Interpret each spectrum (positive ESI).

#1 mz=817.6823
	184.0737 : 100
	305.7227 : 13
	817.6921 : 13
	160.9984 : 11 "C5H6O4P+"
	624.8344 : 11
	220.0320 : 11
	524.8853 : 11
	185.0760 : 10
	209.1538 : 10 "C13H21O2+"
	705.3969 : 10
Annotation: Tentatively the lipid PC O-38:2 (C46H90NO7P, [M+NH4]+). A better scan would help confirm this. Retention 400 s.

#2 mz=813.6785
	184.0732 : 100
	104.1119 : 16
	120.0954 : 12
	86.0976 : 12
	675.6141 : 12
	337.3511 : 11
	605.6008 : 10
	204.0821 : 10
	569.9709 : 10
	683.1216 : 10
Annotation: Tentatively the lipid SM 42:2;O2 (C47H93N2O6P, [M+H]+). A better scan would help confirm this. Retention 410 s.

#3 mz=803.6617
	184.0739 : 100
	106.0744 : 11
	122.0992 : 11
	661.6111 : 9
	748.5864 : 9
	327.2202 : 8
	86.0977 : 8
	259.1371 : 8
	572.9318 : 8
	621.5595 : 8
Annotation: Tentative composition C45H92N2O7P+. Retention 417 s.

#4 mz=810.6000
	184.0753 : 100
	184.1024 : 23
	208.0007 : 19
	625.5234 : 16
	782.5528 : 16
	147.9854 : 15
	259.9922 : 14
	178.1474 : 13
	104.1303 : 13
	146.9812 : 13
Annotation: Probably PC 38:4, C46H84NO8P, as [M+H]+. Retention 433 s.

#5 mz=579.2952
	301.1440 : 100 "C18H21O4+"
	302.1425 : 32
	355.9436 : 11
	265.1490 : 11
	186.0792 : 10
	319.1442 : 10
	196.9860 : 10
	324.2175 : 10
	121.1084 : 9
	358.0619 : 9
Annotation: Tentative composition C32H44NaO8+. A better scan would help confirm this. Retention 437 s.

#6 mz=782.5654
	184.0749 : 100
	146.9806 : 20
	185.0729 : 13
	723.4911 : 13 "C41H72O8P+ (C3H9N lost)"
	157.1975 : 10
	508.2510 : 9
	599.5033 : 8 "C39H67O4+"
	603.5681 : 8 "C40H75O3+"
	139.1452 : 8
	299.0653 : 8 "C13H16O6P+"
Annotation: Probably PC 36:4, C44H80NO8P, as [M+H]+. Retention 439 s.

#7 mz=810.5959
	184.0744 : 100
	185.0765 : 18
	146.9829 : 17 "C4H4O4P+"
	810.6051 : 10 "C46H85NO8P+ (precursor)"
	756.5544 : 9 "C42H79NO8P+ (C4H6 lost)"
	184.0133 : 8
	409.1407 : 8
	749.5301 : 7
	111.1203 : 7
	428.0675 : 7
Annotation: Probably PC 38:4, C46H84NO8P, as [M+H]+. Retention 455 s.

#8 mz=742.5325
	184.0750 : 100
	603.5338 : 73 "C39H71O4+"
	601.5145 : 27 "C39H69O4+"
	605.5499 : 26 "C39H73O4+"
	109.1033 : 14
	458.2043 : 13
	342.8650 : 13
	148.1136 : 13
	95.0878 : 13
	604.5364 : 13
Annotation: Tentative composition C41H77NO8P+. Class: Glycerophospholipids. A better scan would help confirm this. Retention 459 s.

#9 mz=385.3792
	324.3266 : 100 "C21H42NO+ (C2H7NO lost)"
	325.3306 : 15
	142.9960 : 13
	101.9872 : 12
	175.1093 : 12
	101.0578 : 11
	187.1247 : 10
	107.0882 : 10
	228.1046 : 10
	303.9218 : 10
Annotation: Tentative composition C23H49N2O2+. A better scan would help confirm this. Retention 467 s.
Candidates for C23H48N2O2 [M+H]+, with the chance of each: N,N-dimethyl-3-(octadecanoylamino)propan-1-amine oxide, CCCCCCCCCCCCCCCCCC(=O)NCCC[N+](C)(C)[O-] 31%; not listed 69%

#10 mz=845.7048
	184.0732 : 100
	185.0795 : 20
	666.5005 : 13
	783.5654 : 13
	589.5276 : 12 "C35H74O4P+"
	146.9802 : 12
	662.6674 : 12
	667.5146 : 12
	265.2642 : 11 "C17H33N2+"
	338.1004 : 11
Annotation: Tentatively the lipid PC O-40:2 (C48H94NO7P, [M+NH4]+). A better scan would help confirm this. Retention 468 s.

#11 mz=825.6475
	184.0736 : 100
	264.2710 : 21
	649.6370 : 18
	756.5641 : 16
	767.5713 : 15 "C43H80N2O7P+ (C4H10 lost)"
	184.0240 : 14
	86.0939 : 14
	144.0580 : 13
	189.9112 : 13
	168.0815 : 13 "C12H10N+"
Annotation: Tentative composition C47H90N2O7P+. Retention 472 s.

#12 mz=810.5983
	184.0741 : 100
	146.9850 : 13 "C4H4O4P+"
	810.5914 : 11 "C46H85NO8P+ (precursor)"
	756.5542 : 9 "C42H79NO8P+ (C4H6 lost)"
	751.5418 : 9
	185.0791 : 6
	95.0878 : 6
	697.4742 : 6 "C39H70O8P+"
	627.5195 : 6
	407.3134 : 5 "C25H43O4+"
Annotation: C46H85NO8P+; most likely C46H84NO8P as [M+H]+. No structure assigned. Class: Glycerophospholipids. Retention 477 s.

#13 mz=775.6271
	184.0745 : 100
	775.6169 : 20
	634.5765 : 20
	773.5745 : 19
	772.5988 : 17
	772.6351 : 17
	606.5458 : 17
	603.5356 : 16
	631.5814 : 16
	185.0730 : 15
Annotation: Tentative composition C43H88N2O7P+. A better scan would help confirm this. Retention 479 s.

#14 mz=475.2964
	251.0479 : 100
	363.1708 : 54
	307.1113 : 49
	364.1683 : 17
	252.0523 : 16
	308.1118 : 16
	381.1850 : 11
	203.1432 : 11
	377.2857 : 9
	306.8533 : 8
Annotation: Tentative composition C28H44O4P+. A better scan would help confirm this. Retention 495 s.

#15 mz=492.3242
	307.1089 : 100 "C16H20O4P+"
	363.1737 : 99 "C20H28O4P+"
	251.0460 : 95 "C12H12O4P+"
	308.1154 : 38
	419.2346 : 28 "C24H36O4P+ (C4H11N lost)"
	364.1743 : 25
	156.0754 : 15
	140.1459 : 13
	420.2195 : 11
	251.0859 : 11
Annotation: Tentatively bis(2,4-ditert-butylphenyl) hydrogen phosphate, CC(C)(C)c1ccc(OP(=O)(O)Oc2ccc(C(C)(C)C)cc2C(C)(C)C)c(C(C)(C)C)c1 (C28H43O4P, [M+NH4]+). Class: Organic phosphoric acids and derivatives. Retention 498 s.
Candidates for C28H43O4P [M+NH4]+, with the chance of each: bis(2,4-ditert-butylphenyl) hydrogen phosphate, CC(C)(C)c1ccc(OP(=O)(O)Oc2ccc(C(C)(C)C)cc2C(C)(C)C)c(C(C)(C)C)c1 59%; bis(2,6-ditert-butylphenyl) hydrogen phosphate, CC(C)(C)c1cccc(C(C)(C)C)c1OP(=O)(O)Oc1c(C(C)(C)C)cccc1C(C)(C)C 4%; bis(3,5-ditert-butylphenyl) hydrogen phosphate, CC(C)(C)c1cc(OP(=O)(O)Oc2cc(C(C)(C)C)cc(C(C)(C)C)c2)cc(C(C)(C)C)c1 3%; not listed 34%

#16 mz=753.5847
	184.0729 : 100
	697.4753 : 46
	146.9816 : 37
	573.4901 : 24
	694.5094 : 23 "C40H73NO6P+ (C3H9N lost)"
	185.0750 : 23
	204.0906 : 19
	551.5101 : 18 "C34H67N2O3+"
	570.5277 : 17
	574.4864 : 15
Annotation: Tentative composition C43H82N2O6P+. A better scan would help confirm this. Retention 517 s.

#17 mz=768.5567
	184.0744 : 100
	627.5309 : 58 "C41H71O4+"
	631.5563 : 27
	768.5662 : 23
	186.0829 : 23
	628.5388 : 22 "C37H75NO4P+"
	164.0099 : 21 "C4H7NO4P+"
	146.9803 : 21
	341.3086 : 21
	578.5449 : 19
Annotation: Tentative composition C43H79NO8P+. Class: Glycerophospholipids. Retention 520 s.

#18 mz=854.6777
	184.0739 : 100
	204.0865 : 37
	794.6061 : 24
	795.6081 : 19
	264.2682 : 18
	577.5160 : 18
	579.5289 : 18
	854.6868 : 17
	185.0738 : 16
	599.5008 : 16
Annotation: Tentative composition C47H95N2NaO7P+. The selected precursor is its M+1 isotope peak. Retention 521 s.

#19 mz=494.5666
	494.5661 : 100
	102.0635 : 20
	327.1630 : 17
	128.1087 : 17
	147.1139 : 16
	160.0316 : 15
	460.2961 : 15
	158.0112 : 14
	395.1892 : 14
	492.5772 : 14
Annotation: Tentative composition C34H72N+. A better scan would help confirm this. Some main peaks are unassigned, so the spectrum may be mixed. Retention 522 s.

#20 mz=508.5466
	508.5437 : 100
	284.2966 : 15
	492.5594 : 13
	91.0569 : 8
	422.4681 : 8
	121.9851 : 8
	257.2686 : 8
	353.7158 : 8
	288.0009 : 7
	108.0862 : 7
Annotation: Tentative composition C34H70NO+. A better scan would help confirm this. Retention 524 s.

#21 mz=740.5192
	184.0740 : 100
	603.5374 : 56 "C39H71O4+"
	164.0088 : 35 "C4H7NO4P+"
	601.5173 : 35 "C39H69O4+"
	186.0767 : 29
	602.5208 : 27
	578.5226 : 23
	185.0812 : 18 "C9H13O4+"
	576.5048 : 17 "C33H71NO4P+"
	339.2933 : 17
Annotation: Tentative composition C41H75NO8P+. Class: Glycerophospholipids. Retention 532 s.

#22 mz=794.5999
	184.0735 : 100
	794.6030 : 32 "C46H85NO7P+ (precursor)"
	605.5499 : 28 "C39H73O4+"
	185.0782 : 16
	735.5269 : 15 "C43H76O7P+ (C3H9N lost)"
	651.5301 : 15
	146.9821 : 11
	265.2556 : 10
	339.2936 : 10
	790.6315 : 10
Annotation: C46H85NO7P+; most likely C46H84NO7P as [M+H]+. No structure assigned. Class: Glycerophospholipids. A better scan would help confirm this. Retention 538 s.

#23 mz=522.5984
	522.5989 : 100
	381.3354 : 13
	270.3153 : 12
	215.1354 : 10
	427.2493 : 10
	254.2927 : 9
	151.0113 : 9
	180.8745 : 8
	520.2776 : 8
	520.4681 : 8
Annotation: Tentative composition C36H76N+. Retention 539 s.

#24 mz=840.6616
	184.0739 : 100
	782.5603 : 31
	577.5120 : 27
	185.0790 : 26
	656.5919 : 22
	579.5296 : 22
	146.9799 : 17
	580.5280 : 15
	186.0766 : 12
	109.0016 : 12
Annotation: Tentatively the lipid PC O-40:5 (C48H88NO7P, [M+NH4]+). The selected precursor is its M+1 isotope peak. Retention 540 s.

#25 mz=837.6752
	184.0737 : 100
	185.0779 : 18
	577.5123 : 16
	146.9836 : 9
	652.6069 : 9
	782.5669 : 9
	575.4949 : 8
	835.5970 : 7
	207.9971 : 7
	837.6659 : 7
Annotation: Tentatively the lipid SM 44:5;O2 (C49H91N2O6P, [M+H]+). The selected precursor is its M+2 isotope peak. Retention 541 s.

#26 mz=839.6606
	184.0754 : 100
	577.5206 : 20
	207.9965 : 20
	185.0813 : 19
	779.5942 : 17 "C46H84O7P+ (C2H8N2 lost)"
	146.9818 : 17
	753.6030 : 16 "C47H82N2O3P+ (CH10O4 lost)"
	782.5654 : 15
	579.5342 : 13
	575.4938 : 12
Annotation: Tentatively the lipid PC O-40:5 (C48H88NO7P, [M+NH4]+). Retention 544 s.

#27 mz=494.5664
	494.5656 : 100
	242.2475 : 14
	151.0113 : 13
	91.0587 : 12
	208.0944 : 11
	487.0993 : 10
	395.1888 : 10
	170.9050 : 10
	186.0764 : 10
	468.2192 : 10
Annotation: Tentative composition C34H72N+. A better scan would help confirm this. Retention 544 s.

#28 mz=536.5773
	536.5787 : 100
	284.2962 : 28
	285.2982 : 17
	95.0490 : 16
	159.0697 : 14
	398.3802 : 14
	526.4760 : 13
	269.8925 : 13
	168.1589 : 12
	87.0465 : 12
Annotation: Tentative composition C36H74NO+. A better scan would help confirm this. Retention 544 s.

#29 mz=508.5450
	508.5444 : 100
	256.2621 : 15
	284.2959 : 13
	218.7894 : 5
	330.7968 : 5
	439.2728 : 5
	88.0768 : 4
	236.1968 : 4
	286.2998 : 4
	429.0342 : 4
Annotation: Tentative composition C34H70NO+. Retention 546 s.

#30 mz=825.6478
	184.0741 : 100
	264.2667 : 11 "C18H34N+"
	306.9857 : 5
	640.6268 : 5
	185.0770 : 5
	687.6263 : 4
	766.5773 : 4
	642.5702 : 4
	65.9757 : 4
	238.2481 : 4
Annotation: Probably SM 42:4;O3, C47H89N2O7P, as [M+H]+. Retention 546 s.

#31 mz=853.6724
	184.0736 : 100
	853.6707 : 31 "C49H94N2O7P+ (precursor)"
	782.5789 : 28
	283.0228 : 22
	794.6030 : 20 "C46H85NO7P+ (C3H9N lost)"
	305.9802 : 18
	577.5231 : 18
	851.6910 : 18
	783.5721 : 17
	578.5224 : 15 "C33H73NO4P+"
Annotation: Tentative composition C49H94N2O7P+. Retention 550 s.

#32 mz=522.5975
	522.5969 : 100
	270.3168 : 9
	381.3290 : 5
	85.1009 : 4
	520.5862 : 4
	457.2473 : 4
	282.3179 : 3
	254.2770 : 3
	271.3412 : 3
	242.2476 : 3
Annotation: Tentative composition C36H76N+. Retention 564 s.

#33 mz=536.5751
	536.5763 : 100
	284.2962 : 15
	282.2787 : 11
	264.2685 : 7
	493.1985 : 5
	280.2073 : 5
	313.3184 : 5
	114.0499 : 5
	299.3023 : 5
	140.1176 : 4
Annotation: Tentative composition C36H74NO+. Retention 575 s.

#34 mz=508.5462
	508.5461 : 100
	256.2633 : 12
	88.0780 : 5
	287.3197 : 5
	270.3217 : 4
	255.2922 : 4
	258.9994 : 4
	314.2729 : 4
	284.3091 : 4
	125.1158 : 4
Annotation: Tentative composition C34H70NO+. A better scan would help confirm this. Retention 578 s.

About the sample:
Mass spectrometer: maXis
Run type: blank
Dataset: 3D WinCF Tubes
Tags: cystic fibrosis
MassIVE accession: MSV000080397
